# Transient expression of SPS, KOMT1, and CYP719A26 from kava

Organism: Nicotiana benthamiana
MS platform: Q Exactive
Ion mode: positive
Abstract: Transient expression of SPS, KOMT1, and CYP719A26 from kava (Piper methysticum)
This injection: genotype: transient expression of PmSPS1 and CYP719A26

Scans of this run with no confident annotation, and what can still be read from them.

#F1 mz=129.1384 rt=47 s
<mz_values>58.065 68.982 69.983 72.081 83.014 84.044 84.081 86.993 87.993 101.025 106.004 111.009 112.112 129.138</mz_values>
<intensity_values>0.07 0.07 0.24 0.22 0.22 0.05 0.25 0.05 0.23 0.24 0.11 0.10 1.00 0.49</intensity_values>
C7H17N2+; most likely C7H16N2 as [M+H]+. No structure assigned. Estimated probability 0.86.
Annotated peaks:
- 129.138 precursor
- 112.112 C7H14N+
- 84.081 C5H10N+
- 72.081 C4H10N+
- 58.065 C3H8N+
Candidates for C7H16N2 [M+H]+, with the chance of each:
- 3-pyrrolidin-1-ylpropan-1-amine, NCCCN1CCCC1 0.19
- 1,5-diazonane, C1CCNCCCNC1 0.03
- none of these 0.78

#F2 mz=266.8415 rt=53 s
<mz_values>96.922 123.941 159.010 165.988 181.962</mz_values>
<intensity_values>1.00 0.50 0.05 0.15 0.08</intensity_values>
Likely inorganic or metal-containing ion. Estimated probability 0.80.

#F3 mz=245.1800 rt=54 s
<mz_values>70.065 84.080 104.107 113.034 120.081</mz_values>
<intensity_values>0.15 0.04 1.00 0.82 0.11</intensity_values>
By mass alone: 70.065 C4H8N+. Often a marker: 70.065 (proline immonium); isomers are possible.

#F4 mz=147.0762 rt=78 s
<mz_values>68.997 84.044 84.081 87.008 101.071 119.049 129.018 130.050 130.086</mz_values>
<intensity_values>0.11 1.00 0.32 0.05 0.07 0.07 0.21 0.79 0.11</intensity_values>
[M+H]+ of C5H10N2O3, probably Glutamine, NC(=O)CCC(N)C(=O)O. Estimated probability 0.81.
Annotated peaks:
- 130.050 C5H8NO3+
- 101.071 C4H9N2O+
- 87.008 C3H3O3+
- 84.044 C4H6NO+
- 68.997 C3HO2+
Candidates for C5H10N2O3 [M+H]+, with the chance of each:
- Glutamine, NC(=O)CCC(N)C(=O)O 0.81
- [(1R)-1,4-diamino-4-oxobutyl] formate, NC(=O)CCC(N)OC=O 0.04
- none of these 0.15

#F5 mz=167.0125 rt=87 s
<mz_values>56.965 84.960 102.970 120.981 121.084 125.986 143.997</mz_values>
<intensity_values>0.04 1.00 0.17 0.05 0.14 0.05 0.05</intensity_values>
Likely inorganic or metal-containing ion. Estimated probability 0.80.

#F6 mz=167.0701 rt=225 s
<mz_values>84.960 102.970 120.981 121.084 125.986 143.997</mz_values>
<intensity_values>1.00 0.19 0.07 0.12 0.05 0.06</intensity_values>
Composition C9H11O3+; not identified further. This scan alone may not settle the call. Some main peaks are unassigned, so the spectrum may be mixed.

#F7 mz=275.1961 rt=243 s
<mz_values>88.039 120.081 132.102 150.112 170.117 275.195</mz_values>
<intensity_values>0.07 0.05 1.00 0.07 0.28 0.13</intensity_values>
[M+H]+ of C13H26N2O4; best candidate, uncertain: 2-[bis(2-hydroxyethyl)amino]ethyl N-cyclohexylcarbamate, O=C(NC1CCCCC1)OCCN(CCO)CCO. Estimated probability 0.68.
Annotated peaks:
- 275.195 precursor
- 170.117 C9H16NO2+
- 150.112 C6H16NO3+
- 132.102 C6H14NO2+
- 120.081 C8H10N+
- 88.039 C3H6NO2+
Candidates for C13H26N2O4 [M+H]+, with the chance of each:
- 2-[bis(2-hydroxyethyl)amino]ethyl N-cyclohexylcarbamate, O=C(NC1CCCCC1)OCCN(CCO)CCO 0.68
- none of these 0.32

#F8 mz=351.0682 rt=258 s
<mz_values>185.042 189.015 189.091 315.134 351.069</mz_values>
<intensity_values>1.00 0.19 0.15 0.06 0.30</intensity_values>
Best ion formula, uncertain: C14H16NaO9+. Estimated probability 0.89.
Annotated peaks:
- 351.069 precursor
- 189.091 C12H13O2+
- 189.015 C8H6NaO4+
- 185.042 C6H10NaO5+

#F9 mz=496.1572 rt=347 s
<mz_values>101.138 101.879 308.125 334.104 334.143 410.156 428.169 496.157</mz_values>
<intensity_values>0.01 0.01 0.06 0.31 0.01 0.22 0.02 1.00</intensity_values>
Formula candidates: C24H27NNaO9+ (87% of fragment height). If right, neutral C24H27NO9, [M+Na]+. Assuming C24H27NNaO9+: peaks explained: 410.156 C21H25NNaO6+, 334.143 C21H20NO3+, 334.104 C18H17NNaO4+, 308.125 C17H19NNaO3+. Mass differences fit C3H2O3 to 410.156, C6H10O5 to 334.104.

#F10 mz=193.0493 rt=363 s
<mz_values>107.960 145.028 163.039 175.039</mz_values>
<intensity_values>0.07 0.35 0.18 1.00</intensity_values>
[M+H]+ of C10H8O4; best candidate, uncertain: Methylenedioxycinnamic acid, O=C(O)C=Cc1ccc2c(c1)OCO2. Estimated probability 0.62.
Annotated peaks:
- 175.039 C10H7O3+
- 163.039 C9H7O3+
- 145.028 C9H5O2+
Candidates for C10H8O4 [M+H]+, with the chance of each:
- Methylenedioxycinnamic acid, O=C(O)C=Cc1ccc2c(c1)OCO2 0.62
- 2-(1,3-benzodioxin-4-ylidene)acetic acid, O=C(O)C=C1OCOc2ccccc21 0.06
- none of these 0.32

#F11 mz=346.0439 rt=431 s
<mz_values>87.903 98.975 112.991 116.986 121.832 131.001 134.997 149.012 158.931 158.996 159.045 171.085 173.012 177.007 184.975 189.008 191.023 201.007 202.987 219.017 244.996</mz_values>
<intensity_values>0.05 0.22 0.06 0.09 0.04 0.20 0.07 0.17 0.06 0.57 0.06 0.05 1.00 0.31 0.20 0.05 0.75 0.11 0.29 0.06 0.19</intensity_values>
Likely metal adduct ion. Estimated probability 0.80.

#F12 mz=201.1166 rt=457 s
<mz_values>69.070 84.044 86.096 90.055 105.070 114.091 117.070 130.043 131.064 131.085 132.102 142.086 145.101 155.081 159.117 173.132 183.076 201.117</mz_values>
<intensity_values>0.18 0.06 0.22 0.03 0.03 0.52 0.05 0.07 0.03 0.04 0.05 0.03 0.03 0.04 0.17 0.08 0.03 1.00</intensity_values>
By mass alone: 159.117 C12H15+, 86.096 C5H12N+, 69.070 C5H9+. Often a marker: 86.096 (leucine or isoleucine immonium); isomers are possible.

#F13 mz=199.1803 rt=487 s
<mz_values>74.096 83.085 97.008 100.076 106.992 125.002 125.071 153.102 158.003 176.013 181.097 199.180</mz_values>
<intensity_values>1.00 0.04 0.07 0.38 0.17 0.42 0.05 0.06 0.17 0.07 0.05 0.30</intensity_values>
[M+H]+ of C11H22N2O; best candidate, uncertain: 3-cyclohexyl-1,1-diethylurea, CCN(CC)C(=O)NC1CCCCC1. Likely class: Organic carbonic acids and derivatives. Estimated probability 0.50.
Annotated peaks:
- 199.180 precursor
- 100.076 C5H10NO+
- 83.085 C6H11+
- 74.096 C4H12N+
Candidates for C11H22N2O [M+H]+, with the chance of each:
- 3-cyclohexyl-1,1-diethylurea, CCN(CC)C(=O)NC1CCCCC1 0.50
- none of these 0.50

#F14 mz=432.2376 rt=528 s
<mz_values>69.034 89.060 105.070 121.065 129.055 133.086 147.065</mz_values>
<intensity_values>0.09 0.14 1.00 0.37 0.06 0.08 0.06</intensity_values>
C24H34NO6+; most likely C24H30O6 as [M+NH4]+. No structure assigned. Estimated probability 0.74.
Annotated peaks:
- 147.065 C6H11O4+
- 129.055 C6H9O3+
- 121.065 C8H9O+
- 105.070 C8H9+
- 69.034 C4H5O+
Candidates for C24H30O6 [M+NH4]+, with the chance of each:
- Cc1ccc(C2OC3COC(c4ccc(C(C)C)cc4)OC3C(C(O)CO)O2)cc1 (in silico) 0.11
- none of these 0.89

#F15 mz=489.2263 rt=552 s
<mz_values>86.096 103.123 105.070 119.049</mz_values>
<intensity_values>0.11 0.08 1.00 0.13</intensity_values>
By mass alone: 105.070 C8H9+, 103.123 C5H15N2+, 86.096 C5H12N+.

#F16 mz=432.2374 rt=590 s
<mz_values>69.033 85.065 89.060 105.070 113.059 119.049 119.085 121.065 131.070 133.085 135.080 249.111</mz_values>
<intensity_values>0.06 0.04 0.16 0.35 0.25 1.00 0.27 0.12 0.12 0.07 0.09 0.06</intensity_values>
C24H34NO6+; most likely C24H30O6 as [M+NH4]+. No structure assigned. Estimated probability 0.74.
Annotated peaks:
- 249.111 C14H17O4+
- 135.080 C9H11O+
- 131.070 C6H11O3+
- 121.065 C8H9O+
- 119.085 C9H11+
- 119.049 C8H7O+
- 113.059 C6H9O2+
- 105.070 C8H9+
- 85.065 C5H9O+
- 69.033 C4H5O+

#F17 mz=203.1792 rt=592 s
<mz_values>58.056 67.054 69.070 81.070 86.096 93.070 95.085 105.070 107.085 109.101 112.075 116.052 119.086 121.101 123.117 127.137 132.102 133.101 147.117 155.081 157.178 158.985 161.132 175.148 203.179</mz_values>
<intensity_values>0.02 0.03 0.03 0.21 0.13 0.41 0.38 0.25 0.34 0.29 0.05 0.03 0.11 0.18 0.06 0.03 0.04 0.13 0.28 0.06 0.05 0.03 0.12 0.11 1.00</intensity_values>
Mass differences fit C2H4 to 175.148, C3H6 to 161.132, C4H8 to 147.117. By mass alone: 161.132 C12H17+, 147.117 C11H15+, 133.101 C10H13+, 123.117 C9H15+, 121.101 C9H13+, 119.086 C9H11+, 109.101 C8H13+, 107.085 C8H11+, 105.070 C8H9+, 95.085 C7H11+, 93.070 C7H9+, 81.070 C6H9+, 69.070 C5H9+, 67.054 C5H7+.

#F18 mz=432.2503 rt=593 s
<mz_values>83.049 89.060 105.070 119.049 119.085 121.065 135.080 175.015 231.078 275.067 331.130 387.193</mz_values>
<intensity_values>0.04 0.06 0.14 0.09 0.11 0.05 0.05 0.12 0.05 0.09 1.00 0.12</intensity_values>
Formula candidates: C21H39NO6P+ (100% of fragment height). Assuming C21H39NO6P+: main product ions: 387.193 C19H32O6P+, 331.130 C15H24O6P+, 275.067 C11H16O6P+, 231.078 C10H16O4P+, 175.015 C6H8O4P+, 135.080 C9H11O+, 121.065 C8H9O+, 119.085 C9H11+, 119.049 C8H7O+, 105.070 C8H9+, 83.049 C5H7O+. Mass differences fit C2H7N to 387.193.

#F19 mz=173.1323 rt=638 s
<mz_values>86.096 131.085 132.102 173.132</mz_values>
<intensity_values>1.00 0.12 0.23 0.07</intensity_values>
Mass differences fit C3H6 to 131.085. By mass alone: 131.085 C10H11+.

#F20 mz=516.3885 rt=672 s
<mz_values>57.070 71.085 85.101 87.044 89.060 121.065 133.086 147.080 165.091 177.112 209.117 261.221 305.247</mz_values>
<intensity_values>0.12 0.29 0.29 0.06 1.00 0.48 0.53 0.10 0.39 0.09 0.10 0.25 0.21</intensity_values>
[M+NH4]+ of C28H50O7; a weak lead is CCCCCCCCCCc1ccc(OCCOCCOCCOCCOCCOCCO)cc1 or something close to it. Estimated probability 0.52.
Annotated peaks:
- 261.221 C18H29O+
- 209.117 C12H17O3+
- 165.091 C10H13O2+
- 147.080 C10H11O+
- 121.065 C8H9O+
- 87.044 C4H7O2+
- 85.101 C6H13+
- 71.085 C5H11+
- 57.070 C4H9+
Candidates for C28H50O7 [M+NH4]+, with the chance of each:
- CCCCCCCCCCc1ccc(OCCOCCOCCOCCOCCOCCO)cc1 0.30
- CCCCCCCC(C)(C)c1ccc(OCCOCCOCCOCCOCCOCCO)cc1 (in silico) 0.03
- none of these 0.67

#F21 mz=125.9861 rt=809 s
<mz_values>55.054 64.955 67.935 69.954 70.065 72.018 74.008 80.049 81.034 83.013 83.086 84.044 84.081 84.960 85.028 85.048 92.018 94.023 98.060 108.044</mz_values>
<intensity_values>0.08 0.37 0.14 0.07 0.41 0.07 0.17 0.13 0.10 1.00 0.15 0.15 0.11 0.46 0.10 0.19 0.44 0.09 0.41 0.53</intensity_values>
Likely inorganic or metal-containing ion. This scan alone may not settle the call. Estimated probability 0.78.
